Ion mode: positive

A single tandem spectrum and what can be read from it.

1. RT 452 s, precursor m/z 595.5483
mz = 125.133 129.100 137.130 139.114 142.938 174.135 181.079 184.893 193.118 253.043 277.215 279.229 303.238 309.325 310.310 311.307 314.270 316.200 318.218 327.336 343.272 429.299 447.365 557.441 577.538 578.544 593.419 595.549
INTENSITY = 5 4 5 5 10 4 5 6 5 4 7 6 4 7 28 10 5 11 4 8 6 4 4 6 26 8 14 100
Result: Neutral losses: H2O to 577.538. Small ions: 174.135 C6H16N5O+, 125.133 C9H17+.
